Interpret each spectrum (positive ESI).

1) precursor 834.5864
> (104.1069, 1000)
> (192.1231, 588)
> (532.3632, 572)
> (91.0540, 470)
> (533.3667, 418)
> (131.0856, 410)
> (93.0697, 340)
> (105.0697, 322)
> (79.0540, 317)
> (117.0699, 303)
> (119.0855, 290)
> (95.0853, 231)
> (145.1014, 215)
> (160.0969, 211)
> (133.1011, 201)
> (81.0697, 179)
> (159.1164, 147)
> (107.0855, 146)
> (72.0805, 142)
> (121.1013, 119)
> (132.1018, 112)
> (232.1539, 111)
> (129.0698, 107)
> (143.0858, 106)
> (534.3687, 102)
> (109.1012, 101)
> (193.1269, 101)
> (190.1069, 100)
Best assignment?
By mass alone: 160.0969 C7H14NO3+, 159.1164 C12H15+, 145.1014 C11H13+, 143.0858 C11H11+, 133.1011 C10H13+, 132.1018 C6H14NO2+, 131.0856 C10H11+, 129.0698 C10H9+, 121.1013 C9H13+, 119.0855 C9H11+, 117.0699 C9H9+, 109.1012 C8H13+, 107.0855 C8H11+, 105.0697 C8H9+, 104.1069 C5H14NO+, 95.0853 C7H11+, 93.0697 C7H9+, 91.0540 C7H7+, 81.0697 C6H9+, 79.0540 C6H7+, 72.0805 C4H10N+. Often a marker: 104.1069 (choline), 91.0540 (benzyl or tropylium); isomers are possible. Formula: undetermined. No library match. RT = 1214 s

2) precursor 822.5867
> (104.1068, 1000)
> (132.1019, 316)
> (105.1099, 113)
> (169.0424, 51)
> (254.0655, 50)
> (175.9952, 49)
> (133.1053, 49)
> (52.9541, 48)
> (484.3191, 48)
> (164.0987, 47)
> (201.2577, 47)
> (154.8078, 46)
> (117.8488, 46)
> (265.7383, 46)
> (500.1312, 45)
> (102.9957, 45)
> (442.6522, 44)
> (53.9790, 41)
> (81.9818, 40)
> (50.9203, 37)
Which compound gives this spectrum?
By mass alone: 132.1019 C6H14NO2+, 104.1068 C5H14NO+. Often a marker: 104.1068 (choline); isomers are possible. Formula: undetermined. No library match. RT = 1231 s

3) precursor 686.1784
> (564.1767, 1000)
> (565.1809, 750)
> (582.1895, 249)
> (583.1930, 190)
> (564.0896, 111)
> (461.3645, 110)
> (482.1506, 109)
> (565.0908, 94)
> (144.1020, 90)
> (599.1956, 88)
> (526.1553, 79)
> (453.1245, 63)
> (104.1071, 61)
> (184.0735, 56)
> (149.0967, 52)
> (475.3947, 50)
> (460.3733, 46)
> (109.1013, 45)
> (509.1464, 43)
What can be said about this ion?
By mass alone: 144.1020 C7H14NO2+, 104.1071 C5H14NO+. Formula: undetermined. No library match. RT = 1260 s

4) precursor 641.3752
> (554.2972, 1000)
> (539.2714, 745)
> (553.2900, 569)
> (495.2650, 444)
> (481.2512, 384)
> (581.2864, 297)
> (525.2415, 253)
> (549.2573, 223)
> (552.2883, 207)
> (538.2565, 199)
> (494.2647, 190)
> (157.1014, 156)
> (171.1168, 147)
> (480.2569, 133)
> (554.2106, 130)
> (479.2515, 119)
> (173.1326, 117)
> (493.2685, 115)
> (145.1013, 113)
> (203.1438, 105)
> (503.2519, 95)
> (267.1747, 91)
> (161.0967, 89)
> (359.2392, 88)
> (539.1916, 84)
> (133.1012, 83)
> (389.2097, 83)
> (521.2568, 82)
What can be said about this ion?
By mass alone: 173.1326 C13H17+, 171.1168 C13H15+, 157.1014 C12H13+, 145.1013 C11H13+, 133.1012 C10H13+. Formula: undetermined. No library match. RT = 1264 s

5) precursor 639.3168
> (579.2972, 1000) (C35H39N4O4+ (loss of C2H4O2))
> (149.0958, 312) (C10H13O+)
> (552.2732, 208) (C35H38NO5+ (loss of C2H5N3O))
> (215.1429, 185) (C15H19O+)
> (223.1116, 181) (C16H15O+)
> (133.1010, 180) (C10H13+)
> (521.2535, 160) (C32H33N4O3+)
> (145.0601, 149) (C5H9N2O3+)
> (535.2684, 140) (C30H37N3O6+•)
> (465.2259, 120)
> (503.2428, 113)
> (580.3049, 111)
> (121.1011, 106) (C9H13+)
> (551.2789, 96)
> (493.2622, 96) (C36H33N2+)
> (607.2957, 96)
> (345.2218, 96) (C25H29O+)
> (507.2867, 77) (C30H39N2O5+)
> (422.2529, 75) (C23H36NO6+)
> (421.2428, 72)
> (581.2936, 67)
> (173.1324, 67) (C13H17+)
> (203.1427, 62) (C14H19O+)
> (579.1821, 61)
> (561.2648, 58)
> (262.2527, 57) (C18H32N+)
> (537.2610, 55)
> (255.1738, 55) (C18H23O+)
What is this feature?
Best ion formula, uncertain: C37H43N4O6+. RT = 1306 s.
Chance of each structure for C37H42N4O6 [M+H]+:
  C=Cc1c(C)c2cc3nc(c(CC(=O)OC)c4nc(cc5[nH]c(cc1[nH]2)c(C)c5CC)C(C)=C4C(=O)OC)C(CCC(=O)OC)C3C (31%)
  C=CC1=C(C)c2cc3[nH]c(c(CC(=O)OC)c4nc(cc5[nH]c(cc1n2)c(C)c5CC)C(C)=C4C(=O)OC)C(CCC(=O)OC)C3C (11%)
  CCC1=C(C)c2cc3[nH]c(cc4nc(c5c6[nH]c(cc1n2)c(C)c6=C(O)C5(C)C(=O)OC)C(CCC(=O)OC)C4C)c(C)c3=C(C)O (5%)
  not listed (53%)

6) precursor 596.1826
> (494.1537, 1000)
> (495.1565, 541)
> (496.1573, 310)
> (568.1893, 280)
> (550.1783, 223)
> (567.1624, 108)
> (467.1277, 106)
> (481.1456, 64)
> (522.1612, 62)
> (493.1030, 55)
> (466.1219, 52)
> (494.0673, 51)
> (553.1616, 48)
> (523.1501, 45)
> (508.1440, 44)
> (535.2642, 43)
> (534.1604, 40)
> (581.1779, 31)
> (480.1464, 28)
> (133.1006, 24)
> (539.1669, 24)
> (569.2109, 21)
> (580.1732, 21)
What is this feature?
Losses from the precursor: CH2O2 to 550.1783. Formula: undetermined. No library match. RT = 1307 s

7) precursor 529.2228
> (529.2230, 1000) (C33H29N4O3+ precursor)
> (456.2308, 252) (C31H28N4+•)
> (457.2359, 198)
> (458.2443, 94)
> (442.2143, 48) (C30H26N4+•)
> (501.2283, 41) (C32H29N4O2+ (loss of CO))
> (443.2188, 30)
> (485.2334, 29) (C32H29N4O+ (loss of CO2))
> (502.2338, 25)
> (483.2178, 23) (C32H27N4O+ (loss of CH2O2))
> (441.2075, 23) (C30H25N4+ (loss of C3H4O3))
> (459.2535, 19)
> (511.2136, 18) (C33H27N4O2+ (loss of H2O))
> (486.2511, 16)
> (484.2231, 15)
> (503.2425, 13)
> (455.2223, 12) (C31H27N4+ (loss of C2H2O3))
> (512.2123, 12)
> (470.2065, 12)
> (471.2199, 10)
> (514.2490, 9)
> (487.2605, 8)
> (444.2274, 8)
> (488.2302, 8)
> (469.2000, 7)
> (513.2382, 5)
> (515.2458, 5)
What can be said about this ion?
C33H29N4O3+; most likely C33H28N4O3 as [M+H]+. No structure assigned. This scan alone may not settle the call. RT = 1317 s.
Chance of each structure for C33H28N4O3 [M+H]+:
  Cc1cc(C)c(-c2c3nc(cc4nc(cc5[nH]c(c6c7[nH]c2cc7C(=O)OC6=O)CC5(C)C)C=C4)C=C3)c(C)c1 (21%)
  not listed (79%)

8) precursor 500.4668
> (238.2527, 1000) (C16H32N+)
> (256.2633, 917) (C16H34NO+)
> (482.4566, 271) (C30H60NO3+ (loss of H2O))
> (244.2272, 161) (C14H30NO2+)
> (95.0853, 149) (C7H11+)
> (226.2518, 135)
> (464.4444, 124)
> (81.0696, 110) (C6H9+)
> (109.1008, 109) (C8H13+)
> (83.0852, 91) (C6H11+)
> (60.0442, 86) (C2H6NO+)
> (67.0539, 78) (C5H7+)
> (97.1012, 70) (C7H13+)
> (266.2859, 54)
> (284.2957, 49)
> (123.1167, 48) (C9H15+)
> (69.0695, 45) (C5H9+)
> (111.1169, 43) (C8H15+)
> (212.2357, 42)
> (240.1963, 37)
> (236.1496, 26)
> (485.1998, 26)
> (164.9247, 25)
> (213.8859, 24)
> (226.2173, 23)
> (497.8888, 23)
> (87.9333, 22)
> (340.8788, 21)
Annotation?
Likely the lipid Cer 30:0;O3 (C30H61NO4, [M+H]+). RT = 1348 s

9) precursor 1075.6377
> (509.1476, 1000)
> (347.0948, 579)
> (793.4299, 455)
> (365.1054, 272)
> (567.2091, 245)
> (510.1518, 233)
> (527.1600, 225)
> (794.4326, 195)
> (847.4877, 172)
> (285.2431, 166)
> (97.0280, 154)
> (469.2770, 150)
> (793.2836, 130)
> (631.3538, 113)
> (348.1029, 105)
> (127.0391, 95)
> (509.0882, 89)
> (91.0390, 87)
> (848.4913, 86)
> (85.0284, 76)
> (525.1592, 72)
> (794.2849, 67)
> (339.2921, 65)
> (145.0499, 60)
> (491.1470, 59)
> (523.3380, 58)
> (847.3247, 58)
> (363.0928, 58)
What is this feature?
By mass alone: 145.0499 C6H9O4+, 127.0391 C6H7O3+, 97.0280 C5H5O2+, 91.0390 C3H7O3+, 85.0284 C4H5O2+. Formula: undetermined. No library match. RT = 1349 s

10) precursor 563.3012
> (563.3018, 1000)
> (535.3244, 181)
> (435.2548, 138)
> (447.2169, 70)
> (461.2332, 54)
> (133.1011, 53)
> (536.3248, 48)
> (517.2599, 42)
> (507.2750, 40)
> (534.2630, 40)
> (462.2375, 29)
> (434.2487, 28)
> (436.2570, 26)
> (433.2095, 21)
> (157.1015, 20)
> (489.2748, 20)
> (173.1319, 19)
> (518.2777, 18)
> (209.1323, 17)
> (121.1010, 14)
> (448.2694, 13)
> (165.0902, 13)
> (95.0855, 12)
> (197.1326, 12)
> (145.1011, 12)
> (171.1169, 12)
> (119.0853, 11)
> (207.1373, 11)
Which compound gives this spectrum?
Losses from the precursor: C2H6O to 517.2599. By mass alone: 173.1319 C13H17+, 171.1169 C13H15+, 157.1015 C12H13+, 145.1011 C11H13+, 133.1011 C10H13+, 121.1010 C9H13+, 119.0853 C9H11+, 95.0855 C7H11+. Formula: undetermined. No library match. RT = 1353 s

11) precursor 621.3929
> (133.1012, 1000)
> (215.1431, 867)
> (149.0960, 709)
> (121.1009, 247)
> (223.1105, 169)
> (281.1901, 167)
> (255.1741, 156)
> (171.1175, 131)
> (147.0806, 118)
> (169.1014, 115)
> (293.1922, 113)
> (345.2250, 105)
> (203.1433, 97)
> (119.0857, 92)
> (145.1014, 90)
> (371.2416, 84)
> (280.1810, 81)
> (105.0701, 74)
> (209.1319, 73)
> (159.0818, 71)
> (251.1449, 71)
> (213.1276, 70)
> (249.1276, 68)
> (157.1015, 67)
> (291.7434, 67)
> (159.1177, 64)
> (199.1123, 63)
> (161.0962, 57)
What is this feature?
By mass alone: 169.1014 C13H13+, 157.1015 C12H13+, 149.0960 C10H13O+, 145.1014 C11H13+, 133.1012 C10H13+, 121.1009 C9H13+, 119.0857 C9H11+, 105.0701 C8H9+. Formula: undetermined. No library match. RT = 1354 s

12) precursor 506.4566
> (262.2526, 1000) (C18H32N+)
> (280.2643, 172) (C18H34NO+)
> (250.2534, 109) (C17H32N+)
> (183.9236, 52)
> (104.0303, 45)
> (67.0539, 44) (C5H7+)
> (221.1955, 43)
> (494.9581, 42)
> (392.9195, 40)
> (136.1120, 40) (C9H14N+)
> (109.9430, 40)
> (94.0645, 39)
> (164.9377, 39)
> (487.7160, 38)
> (57.9603, 37)
> (457.7741, 37)
> (288.0106, 37)
> (104.0239, 37)
> (245.1912, 36)
> (196.0554, 36)
> (501.1763, 36)
> (381.3659, 36)
> (167.1973, 35)
> (347.3030, 35)
> (116.8613, 34)
> (367.1940, 33)
What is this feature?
Likely the lipid Cer 32:3;O2 (C32H59NO3, [M+H]+). RT = 1373 s

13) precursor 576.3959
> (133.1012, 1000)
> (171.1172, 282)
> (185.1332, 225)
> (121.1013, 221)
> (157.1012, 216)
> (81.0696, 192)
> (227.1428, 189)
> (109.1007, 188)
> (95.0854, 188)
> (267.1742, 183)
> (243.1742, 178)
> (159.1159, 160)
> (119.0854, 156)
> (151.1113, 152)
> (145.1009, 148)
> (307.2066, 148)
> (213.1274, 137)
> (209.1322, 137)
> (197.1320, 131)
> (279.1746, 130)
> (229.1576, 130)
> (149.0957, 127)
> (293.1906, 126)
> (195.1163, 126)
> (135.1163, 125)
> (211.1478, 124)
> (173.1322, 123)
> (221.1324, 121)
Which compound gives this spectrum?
By mass alone: 173.1322 C13H17+, 171.1172 C13H15+, 157.1012 C12H13+, 151.1113 C10H15O+, 149.0957 C10H13O+, 145.1009 C11H13+, 135.1163 C10H15+, 133.1012 C10H13+, 121.1013 C9H13+, 119.0854 C9H11+, 109.1007 C8H13+, 95.0854 C7H11+, 81.0696 C6H9+. Formula: undetermined. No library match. RT = 1374 s

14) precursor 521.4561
> (264.2684, 1000)
> (265.2718, 938)
> (95.0854, 720) (C7H11+)
> (81.0697, 573) (C6H9+)
> (83.0853, 406) (C6H11+)
> (109.1009, 402) (C8H13+)
> (121.1011, 361) (C9H13+)
> (69.0697, 337) (C5H9+)
> (71.0854, 309) (C5H11+)
> (135.1170, 299) (C10H15+)
> (97.1012, 292) (C7H13+)
> (67.0540, 287) (C5H7+)
> (85.1010, 237) (C6H13+)
> (123.1170, 211) (C9H15+)
> (283.2839, 177)
> (57.0694, 176) (C4H9+)
> (93.0698, 168) (C7H9+)
> (107.0851, 150) (C8H11+)
> (252.2674, 110)
> (149.1318, 109) (C11H17+)
> (111.1166, 109) (C8H15+)
> (253.2726, 109)
> (137.1323, 100) (C10H17+)
> (211.2065, 66) (C14H27O+)
> (282.2788, 62)
> (318.8150, 58)
> (82.1022, 57)
> (75.9234, 57)
Annotation?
Composition C33H61O4+; not identified further. Class: Glycerolipids. This scan alone may not settle the call. RT = 1387 s

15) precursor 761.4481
> (325.2354, 1000) (C17H34NaO4+)
> (535.4331, 739) (C31H60NaO5+)
> (285.2440, 476)
> (236.1488, 319)
> (195.0019, 274)
> (184.0734, 243) (C9H12O4+•)
> (249.0058, 153) (C8H9O7S+)
> (230.9941, 140) (C6H8NaO6S+)
> (341.0520, 122) (C9H18NaO10S+)
> (149.0212, 117) (C6H6NaO3+)
> (73.9639, 76)
> (445.4703, 72)
> (307.2260, 72) (C19H31O3+)
> (98.9372, 72)
> (427.4649, 70)
> (212.9836, 68) (C6H6NaO5S+)
> (674.5152, 68)
> (380.9113, 67)
> (474.3928, 66)
> (169.9721, 66)
> (129.9438, 65)
> (625.7667, 65)
> (340.3918, 63)
> (149.9819, 63)
> (422.2124, 63)
> (453.4315, 62) (C29H57O3+)
> (77.9800, 62)
> (113.9968, 62)
Annotation?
Tentatively the lipid SQDG 28:0 (C37H70O12S, [M+Na]+). RT = 1388 s

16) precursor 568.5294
> (264.2687, 1000) (C18H34N+)
> (568.5290, 494) (C35H70NO4+ precursor)
> (274.2529, 431) (C19H32N+)
> (294.2785, 323) (C19H36NO+)
> (257.2252, 249)
> (252.2698, 211)
> (282.2816, 179)
> (159.1174, 173) (C12H15+)
> (95.0857, 134) (C7H11+)
> (135.1176, 126) (C10H15+)
> (292.2650, 124)
> (81.0698, 117) (C6H9+)
> (119.0856, 117) (C9H11+)
> (550.5167, 117)
> (105.0695, 110) (C8H9+)
> (145.1014, 104) (C11H13+)
> (278.2858, 104)
> (97.1012, 103) (C7H13+)
> (306.3190, 97)
> (131.0860, 96) (C10H11+)
> (109.1013, 94) (C8H13+)
> (91.0676, 69)
> (155.9776, 68)
> (123.1168, 68) (C9H15+)
> (83.0858, 67) (C6H11+)
> (300.0143, 66)
> (203.0259, 66)
> (317.9932, 65)
Annotation?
C35H70NO4+; most likely C35H69NO4 as [M+H]+. No structure assigned. RT = 1444 s

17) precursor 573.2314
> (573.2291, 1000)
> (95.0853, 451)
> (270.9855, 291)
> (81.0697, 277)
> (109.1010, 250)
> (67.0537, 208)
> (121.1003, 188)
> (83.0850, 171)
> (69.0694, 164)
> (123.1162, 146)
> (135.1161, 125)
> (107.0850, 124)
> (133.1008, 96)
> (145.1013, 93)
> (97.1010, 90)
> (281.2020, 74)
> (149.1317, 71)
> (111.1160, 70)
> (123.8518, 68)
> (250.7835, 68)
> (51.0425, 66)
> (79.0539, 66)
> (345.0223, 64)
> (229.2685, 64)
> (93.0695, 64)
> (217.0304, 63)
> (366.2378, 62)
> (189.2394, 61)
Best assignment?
By mass alone: 145.1013 C11H13+, 133.1008 C10H13+, 109.1010 C8H13+, 107.0850 C8H11+, 97.1010 C7H13+, 95.0853 C7H11+, 93.0695 C7H9+, 83.0850 C6H11+, 81.0697 C6H9+, 79.0539 C6H7+, 69.0694 C5H9+, 67.0537 C5H7+. Tentative formulas, best first: C23H42O14P+, score 0.15. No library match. RT = 1492 s

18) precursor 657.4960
> (262.2533, 1000) (C18H32N+)
> (498.4670, 568) (C34H60NO+)
> (278.2480, 309) (C18H32NO+)
> (332.2948, 85) (C22H38NO+)
> (95.0876, 67)
> (119.0877, 65)
> (133.1035, 59)
> (81.0719, 54)
> (245.2266, 46) (C18H29+)
> (97.1034, 45)
> (109.1034, 41)
> (79.0560, 38)
> (83.0875, 37)
> (81.0670, 32)
> (94.0672, 31)
> (69.0716, 28)
> (516.4767, 28)
> (67.0522, 28)
> (95.0815, 27)
> (91.0564, 26)
> (93.0720, 25)
> (105.0719, 24)
> (79.0516, 24)
> (69.0678, 23)
> (121.1034, 22)
> (123.1189, 21)
> (135.1190, 21)
> (111.1191, 21)
Which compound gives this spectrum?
Tentatively the lipid PE-Cer 34:3;O2 (C36H69N2O6P, [M+H]+). RT = 1493 s

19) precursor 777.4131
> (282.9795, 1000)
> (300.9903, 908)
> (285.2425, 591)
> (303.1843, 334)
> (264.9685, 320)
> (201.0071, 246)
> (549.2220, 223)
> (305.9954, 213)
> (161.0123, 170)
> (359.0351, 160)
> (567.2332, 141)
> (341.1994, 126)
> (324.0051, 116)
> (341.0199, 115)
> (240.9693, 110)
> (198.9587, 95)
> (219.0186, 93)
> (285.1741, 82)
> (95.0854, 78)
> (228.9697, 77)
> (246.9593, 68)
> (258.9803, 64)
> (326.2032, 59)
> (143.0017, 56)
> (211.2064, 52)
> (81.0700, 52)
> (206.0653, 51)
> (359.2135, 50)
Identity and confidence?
By mass alone: 95.0854 C7H11+, 81.0700 C6H9+. Formula: undetermined. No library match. RT = 1498 s

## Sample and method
Source given for the study: environmental samples
Acquired on: Q Exactive
Study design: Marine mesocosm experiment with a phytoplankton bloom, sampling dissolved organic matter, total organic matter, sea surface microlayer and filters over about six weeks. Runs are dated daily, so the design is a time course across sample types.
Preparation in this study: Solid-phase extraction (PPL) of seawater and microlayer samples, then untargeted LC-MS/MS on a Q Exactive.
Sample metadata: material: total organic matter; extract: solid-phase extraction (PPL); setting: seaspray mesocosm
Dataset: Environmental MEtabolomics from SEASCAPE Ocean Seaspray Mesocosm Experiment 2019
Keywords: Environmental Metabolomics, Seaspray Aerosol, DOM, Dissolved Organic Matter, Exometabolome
